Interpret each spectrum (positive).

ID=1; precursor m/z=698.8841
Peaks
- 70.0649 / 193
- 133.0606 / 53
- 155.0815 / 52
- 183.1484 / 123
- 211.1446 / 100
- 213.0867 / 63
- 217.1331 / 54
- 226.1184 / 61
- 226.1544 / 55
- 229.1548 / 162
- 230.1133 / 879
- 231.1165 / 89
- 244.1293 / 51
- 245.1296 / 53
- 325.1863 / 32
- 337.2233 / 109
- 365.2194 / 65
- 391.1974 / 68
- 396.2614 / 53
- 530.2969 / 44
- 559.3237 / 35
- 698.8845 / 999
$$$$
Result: Fragments with one fitting formula: 155.0815 C7H11N2O2+, 70.0649 C4H8N+. No confident formula. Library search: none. RT = 332 s

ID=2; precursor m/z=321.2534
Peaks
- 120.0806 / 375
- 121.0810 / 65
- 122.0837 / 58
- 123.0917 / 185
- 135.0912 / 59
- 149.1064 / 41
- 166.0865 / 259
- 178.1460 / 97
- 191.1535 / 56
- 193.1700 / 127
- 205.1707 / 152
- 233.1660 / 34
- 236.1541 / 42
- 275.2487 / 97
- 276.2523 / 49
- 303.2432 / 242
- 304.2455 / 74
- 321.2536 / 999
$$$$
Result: Mass differences fit H2O to 303.2432, CH2O2 to 275.2487. Ion C19H33N2O2+, likely [M+H]+ of C19H32N2O2; structure open. RT = 687 s

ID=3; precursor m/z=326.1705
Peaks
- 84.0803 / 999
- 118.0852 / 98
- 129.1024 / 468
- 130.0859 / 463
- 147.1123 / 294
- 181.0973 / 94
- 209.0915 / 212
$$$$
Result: Fragments with one fitting formula: 147.1123 C6H15N2O2+, 130.0859 C6H12NO2+, 129.1024 C6H13N2O+, 84.0803 C5H10N+. Candidate ion formulas, none certain: C15H24N3O5+ (score 0.87, explains 92%). If right, neutral C15H23N3O5, [M+H]+. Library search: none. RT = 530 s

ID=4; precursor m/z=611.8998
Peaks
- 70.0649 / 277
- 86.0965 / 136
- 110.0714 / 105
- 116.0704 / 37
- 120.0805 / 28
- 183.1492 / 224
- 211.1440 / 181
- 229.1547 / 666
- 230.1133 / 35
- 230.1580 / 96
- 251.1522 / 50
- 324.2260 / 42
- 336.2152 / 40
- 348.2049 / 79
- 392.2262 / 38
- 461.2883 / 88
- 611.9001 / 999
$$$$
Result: Fragments with one fitting formula: 116.0704 C5H10NO2+, 86.0965 C5H12N+, 70.0649 C4H8N+. No confident formula. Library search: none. RT = 496 s

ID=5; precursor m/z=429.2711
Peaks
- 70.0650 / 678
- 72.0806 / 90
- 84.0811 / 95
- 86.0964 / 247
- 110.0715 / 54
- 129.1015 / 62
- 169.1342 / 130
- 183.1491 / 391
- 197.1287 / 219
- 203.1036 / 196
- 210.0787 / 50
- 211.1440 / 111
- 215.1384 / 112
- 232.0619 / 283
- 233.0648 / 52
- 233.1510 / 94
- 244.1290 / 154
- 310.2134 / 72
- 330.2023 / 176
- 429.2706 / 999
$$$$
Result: Fragments with one fitting formula: 86.0964 C5H12N+, 84.0811 C5H10N+, 72.0806 C4H10N+, 70.0650 C4H8N+. No confident formula. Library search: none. RT = 100 s

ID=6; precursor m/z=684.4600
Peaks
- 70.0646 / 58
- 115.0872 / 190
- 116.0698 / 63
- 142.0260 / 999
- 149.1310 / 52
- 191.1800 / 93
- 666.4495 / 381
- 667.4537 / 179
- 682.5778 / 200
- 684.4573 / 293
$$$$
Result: Mass differences fit H2O to 666.4495. Fragments with one fitting formula: 116.0698 C5H10NO2+, 70.0646 C4H8N+. Candidate ion formulas, none certain: C37H67NO8P+ (score 0.40, explains 72%). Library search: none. RT = 858 s

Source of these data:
Source: Burkholderia
MS platform: impact
Run details: strain: Burkholderia thailandensis E264; extract: solid-phase extraction; time: 24 h; medium: LB
Project: Burkholderia trimethoprim LB
Repository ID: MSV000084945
